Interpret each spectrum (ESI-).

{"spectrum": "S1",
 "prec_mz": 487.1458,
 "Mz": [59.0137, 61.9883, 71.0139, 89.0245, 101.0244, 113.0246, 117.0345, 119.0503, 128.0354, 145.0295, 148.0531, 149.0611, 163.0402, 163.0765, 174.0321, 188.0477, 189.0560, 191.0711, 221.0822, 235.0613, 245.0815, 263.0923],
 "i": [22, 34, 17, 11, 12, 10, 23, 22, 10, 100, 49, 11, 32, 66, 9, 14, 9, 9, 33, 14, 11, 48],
 "annotation": ["C2H3O2-", "", "C3H3O2-", "C3H5O3-", "C4H5O3-", "C5H5O3-", "C8H5O-", "C8H7O-", "", "C9H5O2-", "C9H8O2-•", "C9H9O2-", "C9H7O3-", "C10H11O2-", "", "C11H8O3-•", "C11H9O3-", "C11H11O3-", "C12H13O4-", "C12H11O5-", "C14H13O4-", "C14H15O5-"]}
Tentative composition C21H27O13-. Estimated probability 0.56. CE 27.5.

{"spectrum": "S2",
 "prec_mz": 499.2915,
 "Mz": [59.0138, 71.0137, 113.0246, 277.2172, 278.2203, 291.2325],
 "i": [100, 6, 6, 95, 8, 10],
 "annotation": ["C2H3O2-", "C3H3O2-", "C5H5O3-", "C18H29O2-", "", "C19H31O2-"]}
Tentative composition C26H43O9-. Estimated probability 0.54. CE 27.5.

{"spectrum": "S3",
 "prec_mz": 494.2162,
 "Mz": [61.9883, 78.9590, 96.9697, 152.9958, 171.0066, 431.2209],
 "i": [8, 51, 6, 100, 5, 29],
 "annotation": ["", "O3P-", "H2O4P-", "C3H6O5P-", "C3H8O6P-", ""]}
Likely formula C21H38NO10P ([M-H]-, ion C21H37NO10P-). Class: Glycerophospholipids. Estimated probability 0.83. CE 27.5.

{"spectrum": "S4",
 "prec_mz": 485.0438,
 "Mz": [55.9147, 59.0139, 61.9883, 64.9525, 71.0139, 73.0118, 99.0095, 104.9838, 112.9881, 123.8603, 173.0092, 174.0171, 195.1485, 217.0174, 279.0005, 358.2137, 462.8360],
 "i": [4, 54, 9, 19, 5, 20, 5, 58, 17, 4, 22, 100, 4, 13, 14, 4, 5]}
By mass alone: 173.0092 C6H5O6-, 59.0139 C2H3O2-. Formula: undetermined. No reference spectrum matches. CE 27.5.

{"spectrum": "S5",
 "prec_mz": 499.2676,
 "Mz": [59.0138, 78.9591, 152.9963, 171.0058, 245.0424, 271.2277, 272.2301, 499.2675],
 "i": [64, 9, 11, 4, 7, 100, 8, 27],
 "annotation": ["C2H3O2-", "O3P-", "C3H6O5P-", "C3H8O6P-", "", "C16H31O3-", "", "C22H44O10P- (precursor)"]}
A weak lead: LPG 16:0;O, C22H45O10P, [M-H]-. Estimated probability 0.68. CE 27.5.

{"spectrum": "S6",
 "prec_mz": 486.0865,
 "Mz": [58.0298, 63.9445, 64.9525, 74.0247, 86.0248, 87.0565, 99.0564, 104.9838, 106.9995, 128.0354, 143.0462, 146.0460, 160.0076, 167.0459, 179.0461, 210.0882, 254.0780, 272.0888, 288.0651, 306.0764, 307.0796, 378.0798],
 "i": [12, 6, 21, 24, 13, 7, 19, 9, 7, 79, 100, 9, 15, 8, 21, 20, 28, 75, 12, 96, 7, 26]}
By mass alone: 146.0460 C5H8NO4-, 143.0462 C5H7N2O3-, 128.0354 C5H6NO3-, 99.0564 C4H7N2O-, 87.0565 C3H7N2O-, 86.0248 C3H4NO2-, 74.0247 C2H4NO2-, 58.0298 C2H4NO-. Commonly read as 74.0247 (glycinate), though other structures fit. Formula: undetermined. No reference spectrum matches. CE 27.5.

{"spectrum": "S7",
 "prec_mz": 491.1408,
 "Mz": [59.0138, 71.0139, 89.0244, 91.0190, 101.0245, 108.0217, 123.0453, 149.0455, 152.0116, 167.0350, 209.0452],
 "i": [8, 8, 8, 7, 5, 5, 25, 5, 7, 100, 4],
 "annotation": ["C2H3O2-", "C3H3O2-", "C3H5O3-", "", "C4H5O3-", "", "C7H7O2-", "C5H9O5-", "", "C8H7O4-", "C10H9O5-"]}
Tentatively COc1cc(C(=O)OCC2OC(OC3OC(CO)C(O)C(O)C3O)C(O)C(O)C2O)ccc1O or a related isomer (C20H28O14, [M-H]-). Class: Tannins. Estimated probability 0.52. CE 27.5.
Chance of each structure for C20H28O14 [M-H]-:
0.12 6-O-Vanilloylsucrose, COc1cc(C(=O)OCC2OC(OC3(CO)OC(CO)C(O)C3O)C(O)C(O)C2O)ccc1O
0.09 COc1cc(C(=O)OCC2OC(OC3OC(CO)C(O)C(O)C3O)C(O)C(O)C2O)ccc1O
0.03 COc1cc(C(=O)OC2OC(COC3OC(CO)C(O)C(O)C3O)C(O)C(O)C2O)ccc1O (in silico)
0.76 something else

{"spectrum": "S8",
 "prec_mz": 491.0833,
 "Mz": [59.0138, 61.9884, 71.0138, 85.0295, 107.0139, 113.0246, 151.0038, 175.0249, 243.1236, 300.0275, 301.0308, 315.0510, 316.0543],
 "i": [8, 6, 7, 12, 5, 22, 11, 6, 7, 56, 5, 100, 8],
 "annotation": ["C2H3O2-", "", "C3H3O2-", "C4H5O2-", "", "C5H5O3-", "", "C6H7O6-", "", "C15H8O7-•", "", "C16H11O7-", ""]}
[M-H]- of C22H20O13; probably COc1cc(-c2oc3cc(O)cc(O)c3c(=O)c2OC2OC(C(=O)O)C(O)C(O)C2O)ccc1O or a near isomer. Class: Flavonoids. Estimated probability 0.89. CE 27.5.
Chance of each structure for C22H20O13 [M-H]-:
0.37 COc1cc(-c2oc3cc(O)cc(O)c3c(=O)c2OC2OC(C(=O)O)C(O)C(O)C2O)ccc1O
0.63 something else

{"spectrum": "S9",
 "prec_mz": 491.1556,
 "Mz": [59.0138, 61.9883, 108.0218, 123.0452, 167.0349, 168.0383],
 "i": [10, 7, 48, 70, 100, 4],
 "annotation": ["C2H3O2-", "", "C6H4O2-•", "C7H7O2-", "C8H7O4-", ""]}
Tentative composition C24H27O11-. Estimated probability 0.87. CE 27.5.

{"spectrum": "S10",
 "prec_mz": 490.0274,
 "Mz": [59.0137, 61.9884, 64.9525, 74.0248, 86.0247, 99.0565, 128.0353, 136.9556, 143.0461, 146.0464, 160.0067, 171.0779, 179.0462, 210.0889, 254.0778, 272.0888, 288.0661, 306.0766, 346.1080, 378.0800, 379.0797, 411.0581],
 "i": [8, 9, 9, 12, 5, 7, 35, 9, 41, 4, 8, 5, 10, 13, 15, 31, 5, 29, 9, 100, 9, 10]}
By mass alone: 171.0779 C7H11N2O3-, 143.0461 C5H7N2O3-, 128.0353 C5H6NO3-, 99.0565 C4H7N2O-, 74.0248 C2H4NO2-, 59.0137 C2H3O2-. Formula: undetermined. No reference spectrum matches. CE 27.5.

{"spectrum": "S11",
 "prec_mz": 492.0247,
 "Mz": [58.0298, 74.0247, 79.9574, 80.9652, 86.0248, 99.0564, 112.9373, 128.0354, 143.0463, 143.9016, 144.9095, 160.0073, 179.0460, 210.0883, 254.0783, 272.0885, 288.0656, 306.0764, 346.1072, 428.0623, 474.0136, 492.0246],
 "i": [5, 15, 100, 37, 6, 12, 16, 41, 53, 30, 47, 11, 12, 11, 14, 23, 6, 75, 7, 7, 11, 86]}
Mass differences fit H2O to 474.0136. By mass alone: 143.0463 C5H7N2O3-, 128.0354 C5H6NO3-, 99.0564 C4H7N2O-, 86.0248 C3H4NO2-, 74.0247 C2H4NO2-, 58.0298 C2H4NO-. Formula: undetermined. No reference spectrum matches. CE 27.5.

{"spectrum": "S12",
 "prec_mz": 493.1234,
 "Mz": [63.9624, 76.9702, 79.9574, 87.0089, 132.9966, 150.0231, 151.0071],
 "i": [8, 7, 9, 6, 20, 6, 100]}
By mass alone: 87.0089 C3H3O3-. Formula candidates: C29H21N2O4S- (85% of fragment height). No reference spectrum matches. CE 27.5.

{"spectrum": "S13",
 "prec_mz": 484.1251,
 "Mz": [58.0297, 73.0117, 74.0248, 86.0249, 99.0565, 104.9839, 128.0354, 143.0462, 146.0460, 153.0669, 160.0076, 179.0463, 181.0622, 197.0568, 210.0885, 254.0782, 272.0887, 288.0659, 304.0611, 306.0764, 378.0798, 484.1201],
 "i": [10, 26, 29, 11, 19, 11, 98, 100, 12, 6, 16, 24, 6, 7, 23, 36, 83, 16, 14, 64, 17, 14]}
Mass differences fit C6H12O6 to 304.0611. By mass alone: 153.0669 C7H9N2O2-, 146.0460 C5H8NO4-, 143.0462 C5H7N2O3-, 128.0354 C5H6NO3-, 99.0565 C4H7N2O-, 86.0249 C3H4NO2-, 74.0248 C2H4NO2-, 58.0297 C2H4NO-. Commonly read as 74.0248 (glycinate), though other structures fit. Formula: undetermined. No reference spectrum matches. CE 27.5.

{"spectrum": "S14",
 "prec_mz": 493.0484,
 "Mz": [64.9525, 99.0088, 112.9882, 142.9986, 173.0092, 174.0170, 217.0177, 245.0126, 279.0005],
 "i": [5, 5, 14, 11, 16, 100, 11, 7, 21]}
By mass alone: 173.0092 C6H5O6-, 142.9986 C5H3O5-. Formula candidates: C18H21O12S2- (97% of fragment height); C18H13N4O13- (93% of fragment height). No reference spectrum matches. CE 27.5.

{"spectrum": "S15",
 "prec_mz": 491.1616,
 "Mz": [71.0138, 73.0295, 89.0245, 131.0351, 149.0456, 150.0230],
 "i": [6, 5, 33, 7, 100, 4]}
By mass alone: 149.0456 C5H9O5-, 131.0351 C5H7O4-, 89.0245 C3H5O3-, 71.0138 C3H3O2-. Commonly read as 89.0245 (lactate), though other structures fit. Formula: undetermined. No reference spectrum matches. CE 27.5.

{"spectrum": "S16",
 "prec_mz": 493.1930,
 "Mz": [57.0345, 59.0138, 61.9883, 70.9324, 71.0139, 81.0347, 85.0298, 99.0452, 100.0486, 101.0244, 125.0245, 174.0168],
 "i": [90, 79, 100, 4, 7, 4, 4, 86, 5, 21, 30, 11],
 "annotation": ["C3H5O-", "C2H3O2-", "", "", "C3H3O2-", "C5H5O-", "C4H5O2-", "C5H7O2-", "", "C4H5O3-", "C6H5O3-", "C6H6O6-•"]}
The ion is C21H33O13-. Estimated probability 0.99. CE 27.5.

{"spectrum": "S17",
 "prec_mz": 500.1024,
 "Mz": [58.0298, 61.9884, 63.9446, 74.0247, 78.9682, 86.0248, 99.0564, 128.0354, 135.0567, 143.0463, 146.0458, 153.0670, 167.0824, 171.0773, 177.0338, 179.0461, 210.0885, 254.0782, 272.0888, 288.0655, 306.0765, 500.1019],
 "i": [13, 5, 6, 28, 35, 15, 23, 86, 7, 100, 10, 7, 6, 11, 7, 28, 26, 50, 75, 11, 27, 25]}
By mass alone: 171.0773 C7H11N2O3-, 167.0824 C8H11N2O2-, 153.0670 C7H9N2O2-, 143.0463 C5H7N2O3-, 128.0354 C5H6NO3-, 99.0564 C4H7N2O-, 86.0248 C3H4NO2-, 74.0247 C2H4NO2-, 58.0298 C2H4NO-. Commonly read as 74.0247 (glycinate), though other structures fit. Formula candidates: C17H22N7O7S2- (100% of fragment height). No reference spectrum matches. CE 27.5.

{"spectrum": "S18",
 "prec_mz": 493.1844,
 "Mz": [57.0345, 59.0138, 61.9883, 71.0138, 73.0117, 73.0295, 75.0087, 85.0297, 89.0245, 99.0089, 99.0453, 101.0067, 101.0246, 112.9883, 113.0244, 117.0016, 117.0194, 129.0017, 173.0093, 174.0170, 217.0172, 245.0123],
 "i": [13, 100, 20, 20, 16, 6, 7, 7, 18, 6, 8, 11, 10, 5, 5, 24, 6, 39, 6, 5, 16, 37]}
By mass alone: 173.0093 C6H5O6-, 117.0194 C4H5O4-, 113.0244 C5H5O3-, 101.0246 C4H5O3-, 99.0453 C5H7O2-, 99.0089 C4H3O3-, 89.0245 C3H5O3-, 85.0297 C4H5O2-, 75.0087 C2H3O3-, 73.0295 C3H5O2-, 71.0138 C3H3O2-, 59.0138 C2H3O2-, 57.0345 C3H5O-. Commonly read as 89.0245 (lactate), though other structures fit. Formula: undetermined. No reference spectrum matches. CE 27.5.

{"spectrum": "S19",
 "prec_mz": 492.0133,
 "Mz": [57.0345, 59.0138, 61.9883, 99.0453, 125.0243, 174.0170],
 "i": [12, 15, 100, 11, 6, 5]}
By mass alone: 125.0243 C6H5O3-, 99.0453 C5H7O2-, 59.0138 C2H3O2-, 57.0345 C3H5O-. Formula: undetermined. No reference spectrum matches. CE 27.5.

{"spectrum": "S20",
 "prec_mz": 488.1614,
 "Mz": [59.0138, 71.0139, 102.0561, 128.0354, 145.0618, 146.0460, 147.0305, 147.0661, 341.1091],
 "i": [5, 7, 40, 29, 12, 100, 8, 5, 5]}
By mass alone: 147.0305 C5H7O5-, 146.0460 C5H8NO4-, 145.0618 C5H9N2O3-, 128.0354 C5H6NO3-, 102.0561 C4H8NO2-, 71.0139 C3H3O2-, 59.0138 C2H3O2-. Formula candidates: C22H26N5O6S- (95% of fragment height). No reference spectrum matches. CE 27.5.

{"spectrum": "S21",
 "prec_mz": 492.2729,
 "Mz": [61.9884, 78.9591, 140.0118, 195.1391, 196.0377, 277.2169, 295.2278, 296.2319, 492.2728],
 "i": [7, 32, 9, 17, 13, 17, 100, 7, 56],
 "annotation": ["", "O3P-", "C2H7NO4P-", "C12H19O2-", "C5H11NO5P-", "C18H29O2-", "C18H31O3-", "", "C23H43NO8P- (precursor)"]}
A weak lead: LPE 18:2;O, C23H44NO8P, [M-H]-. Estimated probability 0.90. CE 27.5.

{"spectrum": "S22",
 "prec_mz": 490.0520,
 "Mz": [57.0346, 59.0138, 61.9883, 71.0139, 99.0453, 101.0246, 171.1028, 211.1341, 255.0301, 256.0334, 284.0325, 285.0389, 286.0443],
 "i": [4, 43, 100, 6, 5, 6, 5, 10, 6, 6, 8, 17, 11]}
By mass alone: 101.0246 C4H5O3-, 71.0139 C3H3O2-, 59.0138 C2H3O2-. Formula: undetermined. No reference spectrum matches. CE 27.5.

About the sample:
Source given for the study: Allium macrostemon
Acquired on: Q Exactive
Dataset: Reference metabolome of Allium macrostemon, several tissues, redundant spectra removed
